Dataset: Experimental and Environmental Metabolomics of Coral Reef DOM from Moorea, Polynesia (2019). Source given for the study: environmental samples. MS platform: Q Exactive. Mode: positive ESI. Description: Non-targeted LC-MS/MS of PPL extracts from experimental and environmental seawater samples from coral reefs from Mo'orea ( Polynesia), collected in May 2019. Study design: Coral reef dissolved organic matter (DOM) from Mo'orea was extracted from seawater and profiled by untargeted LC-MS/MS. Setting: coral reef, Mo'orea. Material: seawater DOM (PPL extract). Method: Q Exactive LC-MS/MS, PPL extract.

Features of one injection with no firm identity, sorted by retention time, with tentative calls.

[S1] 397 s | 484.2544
89.0598 429 (C4H9O2+), 95.0492 484 (C6H7O+)
95.0856 357 (C7H11+), 99.0441 999 (C5H7O2+)
103.0390 521 (C4H7O3+), 109.0649 457 (C7H9O+)
135.0806 368 (C9H11O+), 343.1543 360
357.1701 377 (C21H25O5+), 385.1639 441 (C22H25O6+ (C2H13NO3 lost))
385.2027 379 (C23H29O5+ (CH9NO4 lost)), 403.1728 591
413.1983 394, 421.1855 398 (C22H29O8+ (C2H9NO lost))
431.2144 692 (C20H33NO9+•), 435.2028 390 (C23H31O8+ (CH7NO lost))
449.1735 980, 467.1871 494
Assignment: Best ion formula, uncertain: C24H38NO9+. Estimated probability 0.56.

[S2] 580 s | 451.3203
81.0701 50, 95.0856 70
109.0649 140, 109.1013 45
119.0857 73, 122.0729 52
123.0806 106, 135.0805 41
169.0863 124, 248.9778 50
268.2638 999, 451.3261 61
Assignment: Best ion formula, uncertain: C30H43O3+. This spectrum alone may not be enough to confirm it. Some main peaks are unassigned, so the spectrum may be mixed.

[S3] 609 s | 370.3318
81.0702 67 (C6H9+), 83.0858 43 (C6H11+)
88.0759 999 (C4H10NO+), 93.0700 52 (C7H9+)
95.0857 83 (C7H11+), 106.0864 264 (C4H12NO2+)
107.0856 65 (C8H11+), 109.1014 86 (C8H13+)
119.0857 45 (C9H11+), 121.1012 54 (C9H13+)
123.0807 52 (C8H11O+), 123.1170 56 (C9H15+)
133.1012 41 (C10H13+), 135.1171 47 (C10H15+)
309.2792 392 (C20H37O2+ (C2H7NO lost)), 352.2988 51
Assignment: A weak lead: FA 18:1 amide of diethanolamine, C22H43NO3, [M+H]+. Estimated probability 0.53.

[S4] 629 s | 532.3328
89.0598 999 (C4H9O2+), 90.0631 146
121.0648 108 (C8H9O+), 133.0860 189 (C6H13O3+)
145.1224 241 (C8H17O2+), 146.1258 114
165.0912 76 (C10H13O2+), 177.1125 52 (C8H17O4+)
233.1902 88 (C16H25O+), 277.2165 114 (C18H29O2+)
403.2330 90 (C20H35O8+), 515.3583 94
Assignment: Best ion formula, uncertain: C23H50NO12+. Estimated probability 0.56.

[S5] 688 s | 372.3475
88.0759 490 (C4H10NO+), 91.0574 70
106.0864 999 (C4H12NO2+), 311.2949 168 (C20H39O2+ (C2H7NO lost))
354.3361 42 (C22H44NO2+ (H2O lost)), 372.3469 166 (C22H46NO3+ precursor)
Assignment: Likely N,N-bis(2-hydroxyethyl)octadecanamide, CCCCCCCCCCCCCCCCCC(=O)N(CCO)CCO or a close isomer (C22H45NO3, [M+H]+). Likely class: Fatty Acyls. Estimated probability 0.77.
Ranked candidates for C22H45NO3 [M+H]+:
- N,N-bis(2-hydroxyethyl)octadecanamide, CCCCCCCCCCCCCCCCCC(=O)N(CCO)CCO: 0.77
- something else: 0.23

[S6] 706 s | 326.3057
81.0702 522 (C6H9+), 83.0858 624 (C6H11+)
95.0856 768 (C7H11+), 97.1013 532 (C7H13+)
107.0857 168 (C8H11+), 109.1014 463 (C8H13+)
111.1168 310 (C8H15+), 119.0861 194 (C9H11+)
121.1012 239 (C9H13+), 123.1170 184 (C9H15+)
133.1015 166 (C10H13+), 135.1171 236 (C10H15+)
147.1167 163 (C11H15+), 161.1332 156 (C12H17+)
273.2578 255 (C20H33+ (2 H2O + NH3 lost)), 285.2992 999
291.2679 487 (C20H35O+ (H2O + NH3 lost)), 308.2958 194 (C20H38NO+ (H2O lost))
Assignment: Composition C20H40NO2+; not identified further. Estimated probability 0.99.

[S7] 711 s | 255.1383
85.0286 321 (C4H5O2+), 187.0968 65
214.1085 15, 240.1150 29
255.1383 999 (C17H19O2+ precursor)
Assignment: Best ion formula, uncertain: C17H19O2+. Estimated probability 0.60.
